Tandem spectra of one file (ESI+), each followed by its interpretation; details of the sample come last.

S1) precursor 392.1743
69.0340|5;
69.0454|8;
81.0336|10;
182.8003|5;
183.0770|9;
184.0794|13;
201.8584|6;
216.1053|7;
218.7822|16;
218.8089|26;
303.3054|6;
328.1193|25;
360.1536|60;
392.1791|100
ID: Small ions: 81.0336 C5H5O+, 69.0340 C4H5O+. Retention time: 0.3 min.

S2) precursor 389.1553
61.0289|1;
69.0453|29 "C3H5N2+";
71.0496|2;
81.0342|1;
97.0287|6 "C5H5O2+";
99.0443|1;
127.0386|3 "C6H7O3+";
213.0636|1;
213.0869|43 "C9H13N2O4+";
245.1127|2;
337.6913|1;
357.1286|44;
357.1785|2;
371.1436|3;
373.1413|1;
389.1551|100 "C16H25N2O9+ (precursor)"
ID: Best ion formula, uncertain: C16H25N2O9+. This ion alone may not settle the call. (p = 0.57). Retention time: 0.3 min.

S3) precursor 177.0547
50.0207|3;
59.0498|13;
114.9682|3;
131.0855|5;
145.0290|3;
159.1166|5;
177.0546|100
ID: C10H9O3+; most likely C10H8O3 as [M+H]+. No structure assigned. Retention time: 3.1 min.

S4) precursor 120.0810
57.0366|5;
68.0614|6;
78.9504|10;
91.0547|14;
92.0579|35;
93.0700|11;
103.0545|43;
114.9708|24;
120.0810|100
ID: The ion is C8H10N+. Retention time: 3.1 min.

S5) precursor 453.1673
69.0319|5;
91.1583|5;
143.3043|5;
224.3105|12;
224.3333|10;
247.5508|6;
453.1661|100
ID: Best ion formula, uncertain: C24H30KO6+. This ion alone may not settle the call. Retention time: 5.1 min.

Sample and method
The study covers: Botrytis cinerea, Bacillus subtilis
Acquired on: Q Exactive HF
Study design: Time-course untargeted metabolomics of Botrytis cinerea monocultures and cocultures with wild-type or extracellular matrix mutant Bacillus subtilis at 6, 24 and 48 h. Cell fractions were extracted with methanol and supernatants with ethyl acetate. Botrytis was also treated with purified TasA or fengycin.
Preparation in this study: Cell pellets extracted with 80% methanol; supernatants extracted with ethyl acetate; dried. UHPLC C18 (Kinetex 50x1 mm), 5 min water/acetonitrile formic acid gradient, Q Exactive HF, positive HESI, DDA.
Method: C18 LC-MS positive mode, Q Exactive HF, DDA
Project: Botrytis-Bacillus - Interaction
Keywords: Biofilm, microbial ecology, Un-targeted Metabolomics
